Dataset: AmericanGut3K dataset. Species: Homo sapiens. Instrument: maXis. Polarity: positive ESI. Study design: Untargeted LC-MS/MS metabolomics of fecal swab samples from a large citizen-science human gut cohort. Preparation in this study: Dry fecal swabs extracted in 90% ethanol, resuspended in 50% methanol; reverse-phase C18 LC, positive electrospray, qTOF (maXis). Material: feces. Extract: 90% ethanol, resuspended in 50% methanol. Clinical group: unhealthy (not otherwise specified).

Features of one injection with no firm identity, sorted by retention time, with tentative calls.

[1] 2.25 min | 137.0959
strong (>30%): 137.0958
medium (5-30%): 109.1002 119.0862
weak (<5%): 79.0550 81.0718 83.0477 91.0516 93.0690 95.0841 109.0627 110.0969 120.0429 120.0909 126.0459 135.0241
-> The ion is C9H13O+. This scan alone may not settle the call. (p = 0.97)

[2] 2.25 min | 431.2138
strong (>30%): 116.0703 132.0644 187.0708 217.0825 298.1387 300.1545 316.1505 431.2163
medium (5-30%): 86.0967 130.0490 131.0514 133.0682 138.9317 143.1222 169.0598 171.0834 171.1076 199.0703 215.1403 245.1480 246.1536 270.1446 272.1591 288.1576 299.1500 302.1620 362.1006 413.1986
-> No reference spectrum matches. No formula scored well. Small ions: 169.0598 C7H9N2O3+, 132.0644 C5H10NO3+, 130.0490 C5H8NO3+, 116.0703 C5H10NO2+, 86.0967 C5H12N+. Commonly read as 86.0967 (leucine or isoleucine immonium), though other structures fit.

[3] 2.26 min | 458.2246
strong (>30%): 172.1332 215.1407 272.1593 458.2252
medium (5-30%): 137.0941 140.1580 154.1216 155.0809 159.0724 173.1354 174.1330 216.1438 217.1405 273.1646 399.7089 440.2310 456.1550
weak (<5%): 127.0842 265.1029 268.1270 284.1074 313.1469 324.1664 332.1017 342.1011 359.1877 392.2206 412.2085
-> Ion formula probably C19H32N5O8+. This scan alone may not settle the call. (p = 0.81)

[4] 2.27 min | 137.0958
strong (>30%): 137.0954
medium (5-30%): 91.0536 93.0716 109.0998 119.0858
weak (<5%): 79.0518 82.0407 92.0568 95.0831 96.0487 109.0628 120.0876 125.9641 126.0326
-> Likely formula C9H12O ([M+H]+, ion C9H13O+). This scan alone may not settle the call. (p = 0.78).
Candidates, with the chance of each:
  Godecke, O=C1CC2(CCCCC2)CO1 as [M+H-H2O]+: 0.09
  3-cyclohexa-2,4-dien-1-ylpropanal, O=CCCC1C=CC=CC1 as [M+H]+: 0.04
  1,3-dimethylcyclohexa-2,5-diene-1-carbaldehyde, CC1=CC(C)(C=O)C=CC1 as [M+H]+: 0.04
  something else: 0.83

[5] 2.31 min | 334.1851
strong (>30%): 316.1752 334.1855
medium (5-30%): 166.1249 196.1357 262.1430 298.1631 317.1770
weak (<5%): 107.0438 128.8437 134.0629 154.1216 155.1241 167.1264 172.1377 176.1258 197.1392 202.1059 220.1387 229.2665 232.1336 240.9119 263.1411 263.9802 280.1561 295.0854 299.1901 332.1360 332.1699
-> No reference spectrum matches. Candidate ion formulas, none certain: C15H28NO7+ (48% of fragment height). Top candidate: [M+H]+ of C15H27NO7. If C15H28NO7+: assigned ions: 316.1752 C15H26NO6+, 262.1430 C15H20NO3+. Mass differences fit H2O to 316.1752, 2 H2O to 298.1631.

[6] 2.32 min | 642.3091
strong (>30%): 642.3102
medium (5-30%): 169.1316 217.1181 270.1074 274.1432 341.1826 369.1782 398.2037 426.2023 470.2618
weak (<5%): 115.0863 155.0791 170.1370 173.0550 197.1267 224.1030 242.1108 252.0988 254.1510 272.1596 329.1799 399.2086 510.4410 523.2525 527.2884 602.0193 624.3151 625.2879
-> Fragments: 274.1432 C16H20NO3+, 224.1030 C10H14N3O3+, 173.0550 C6H9N2O4+, 115.0863 C5H11N2O+. Likely formula C27H43N7O11 ([M+H]+, ion C27H44N7O11+). (p = 0.74)

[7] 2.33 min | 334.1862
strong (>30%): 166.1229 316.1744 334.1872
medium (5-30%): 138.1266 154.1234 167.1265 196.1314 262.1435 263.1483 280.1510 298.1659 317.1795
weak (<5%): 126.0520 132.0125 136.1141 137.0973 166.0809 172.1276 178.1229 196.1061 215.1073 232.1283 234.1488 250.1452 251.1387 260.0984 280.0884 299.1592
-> Fragment formulas: 316.1744 C15H26NO6+, 166.1229 C10H16NO+. Likely formula C15H27NO7 ([M+H]+, ion C15H28NO7+). (p = 0.90)

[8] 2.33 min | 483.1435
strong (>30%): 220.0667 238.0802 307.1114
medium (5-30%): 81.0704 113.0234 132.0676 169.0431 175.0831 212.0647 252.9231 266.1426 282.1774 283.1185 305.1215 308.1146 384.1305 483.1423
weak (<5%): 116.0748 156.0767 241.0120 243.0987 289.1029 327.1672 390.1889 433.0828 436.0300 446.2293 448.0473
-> Tentatively O=C(O)C1OC(OC(Cn2cncn2)(Cn2cncn2)c2ccc(F)cc2F)C(O)C(O)C1O or a related isomer (C19H20F2N6O7, [M+H]+). This scan alone may not settle the call. (p = 0.57).
Candidates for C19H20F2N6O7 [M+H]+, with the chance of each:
  O=C(O)C1OC(OC(Cn2cncn2)(Cn2cncn2)c2ccc(F)cc2F)C(O)C(O)C1O: 0.57
  something else: 0.43

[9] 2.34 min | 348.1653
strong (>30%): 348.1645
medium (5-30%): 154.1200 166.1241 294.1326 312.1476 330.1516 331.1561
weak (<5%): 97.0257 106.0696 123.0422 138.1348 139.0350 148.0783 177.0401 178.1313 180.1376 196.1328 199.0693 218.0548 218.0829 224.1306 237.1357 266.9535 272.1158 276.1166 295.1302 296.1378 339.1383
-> Main product ions: 330.1516 C15H24NO7+, 294.1326 C15H20NO5+. Ion formula probably C15H26NO8+.

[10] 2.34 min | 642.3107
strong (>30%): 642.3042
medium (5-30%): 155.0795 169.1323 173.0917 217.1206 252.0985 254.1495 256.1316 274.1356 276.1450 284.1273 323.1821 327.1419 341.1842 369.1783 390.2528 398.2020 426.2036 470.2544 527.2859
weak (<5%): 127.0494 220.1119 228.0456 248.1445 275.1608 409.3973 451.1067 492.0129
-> Likely formula C27H43N7O11 ([M+H]+, ion C27H44N7O11+). This scan alone may not settle the call. (p = 0.72)

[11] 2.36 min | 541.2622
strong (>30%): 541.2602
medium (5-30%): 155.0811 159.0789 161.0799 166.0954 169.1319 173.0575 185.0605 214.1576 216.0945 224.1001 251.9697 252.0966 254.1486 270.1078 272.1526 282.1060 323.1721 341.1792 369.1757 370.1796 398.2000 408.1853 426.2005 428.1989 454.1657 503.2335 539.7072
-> Likely formula C23H36N6O9 ([M+H]+, ion C23H37N6O9+). This scan alone may not settle the call. (p = 0.89)

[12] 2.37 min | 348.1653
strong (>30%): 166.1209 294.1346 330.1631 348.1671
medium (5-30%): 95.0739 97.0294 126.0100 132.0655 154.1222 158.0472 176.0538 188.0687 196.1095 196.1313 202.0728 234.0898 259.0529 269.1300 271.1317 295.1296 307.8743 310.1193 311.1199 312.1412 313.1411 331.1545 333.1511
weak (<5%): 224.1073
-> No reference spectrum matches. No formula scored well. Small ions: 132.0655 C5H10NO3+.

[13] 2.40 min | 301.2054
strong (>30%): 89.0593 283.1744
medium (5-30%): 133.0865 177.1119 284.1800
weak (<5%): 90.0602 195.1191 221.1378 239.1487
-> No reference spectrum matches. No formula scored well. Small ions: 89.0593 C4H9O2+. Commonly read as 89.0593 (polyethylene glycol unit), though other structures fit.

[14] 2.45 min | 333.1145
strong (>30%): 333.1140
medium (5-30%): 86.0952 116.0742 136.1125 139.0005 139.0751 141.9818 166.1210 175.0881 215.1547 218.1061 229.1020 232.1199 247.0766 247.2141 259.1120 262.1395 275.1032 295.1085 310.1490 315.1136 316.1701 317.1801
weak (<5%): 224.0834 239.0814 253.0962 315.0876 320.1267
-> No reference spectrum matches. No formula scored well. Mass differences fit C2H2O3 to 259.1120. Small ions: 86.0952 C5H12N+. Commonly read as 86.0952 (leucine or isoleucine immonium), though other structures fit.

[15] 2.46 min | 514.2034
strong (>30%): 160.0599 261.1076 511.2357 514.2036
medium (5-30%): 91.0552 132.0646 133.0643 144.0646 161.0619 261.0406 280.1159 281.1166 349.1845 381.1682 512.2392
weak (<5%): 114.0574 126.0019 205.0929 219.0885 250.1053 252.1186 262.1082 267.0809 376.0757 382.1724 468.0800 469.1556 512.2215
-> Main product ions: 349.1845 C16H29O8+, 280.1159 C14H18NO5+, 261.1076 C10H17N2O6+, 160.0599 C6H10NO4+, 133.0643 C9H9O+, 132.0646 C5H10NO3+. Tentatively O=C(O)CN(CCN(CC(=O)O)CC(=O)O)CCN(CC(=O)O)C(COCc1ccccc1)C(=O)O (C22H31N3O11, [M+H]+). Class: Carboxylic acids and derivatives. (p = 0.68).
Candidates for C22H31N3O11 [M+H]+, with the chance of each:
  O=C(O)CN(CCN(CC(=O)O)CC(=O)O)CCN(CC(=O)O)C(COCc1ccccc1)C(=O)O: 0.68
  something else: 0.32

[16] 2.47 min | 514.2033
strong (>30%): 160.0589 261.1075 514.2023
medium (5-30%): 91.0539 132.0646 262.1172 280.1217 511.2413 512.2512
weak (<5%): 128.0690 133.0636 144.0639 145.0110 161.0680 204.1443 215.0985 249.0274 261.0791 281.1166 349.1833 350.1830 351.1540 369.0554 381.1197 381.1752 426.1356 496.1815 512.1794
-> Peaks explained: 261.1075 C10H17N2O6+, 132.0646 C5H10NO3+, 91.0539 C7H7+. Tentatively O=C(O)CN(CCN(CC(=O)O)CC(=O)O)CCN(CC(=O)O)C(COCc1ccccc1)C(=O)O (C22H31N3O11, [M+H]+).

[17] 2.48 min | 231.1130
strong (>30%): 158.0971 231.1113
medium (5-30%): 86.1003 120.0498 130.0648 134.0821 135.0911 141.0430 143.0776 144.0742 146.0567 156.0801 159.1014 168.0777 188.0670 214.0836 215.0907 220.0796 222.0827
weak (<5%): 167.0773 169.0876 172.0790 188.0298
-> The ion is C13H15N2O2+. This scan alone may not settle the call.

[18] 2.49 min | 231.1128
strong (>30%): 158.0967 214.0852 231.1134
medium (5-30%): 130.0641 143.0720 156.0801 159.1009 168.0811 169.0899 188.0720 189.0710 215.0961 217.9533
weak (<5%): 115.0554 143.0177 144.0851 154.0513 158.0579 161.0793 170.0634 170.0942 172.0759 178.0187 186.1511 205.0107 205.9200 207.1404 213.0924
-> Main product ions: 214.0852 C13H12NO2+, 168.0811 C12H10N+, 158.0967 C11H12N+, 156.0801 C11H10N+. Likely Tetrahydroharman-3-carboxylic acid, CC1NC(C(=O)O)Cc2c1[nH]c1ccccc21 (C13H14N2O2, [M+H]+). (p = 0.82).
Candidates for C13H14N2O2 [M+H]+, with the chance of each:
  Tetrahydroharman-3-carboxylic acid, CC1NC(C(=O)O)Cc2c1[nH]c1ccccc21: 0.82
  something else: 0.18

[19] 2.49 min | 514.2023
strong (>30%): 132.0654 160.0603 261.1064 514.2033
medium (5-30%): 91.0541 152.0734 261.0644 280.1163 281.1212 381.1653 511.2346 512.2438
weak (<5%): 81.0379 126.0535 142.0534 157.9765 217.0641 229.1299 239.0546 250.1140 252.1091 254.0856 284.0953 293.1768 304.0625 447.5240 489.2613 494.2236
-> Likely formula C22H31N3O11 ([M+H]+, ion C22H32N3O11+). Class: Carboxylic acids and derivatives. (p = 0.89).
Candidates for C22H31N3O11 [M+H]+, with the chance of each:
  O=C(O)CN(CCN(CC(=O)O)CC(=O)O)CCN(CC(=O)O)C(COCc1ccccc1)C(=O)O: 0.47
  O=C(O)CN(CCOC(C(=O)O)c1ccccc1)CCN(CCN(CC(=O)O)CC(=O)O)CC(=O)O: 0.07
  O=C(O)CN(CCN(CC(=O)O)CC(=O)O)CCN(CC(=O)O)C(CCOc1ccccc1)C(=O)O: 0.05
  O=C(O)CN(CCN(CCN(CC(=O)O)CC(=O)O)C(COCc1ccccc1)C(=O)O)CC(=O)O: 0.03
  something else: 0.38
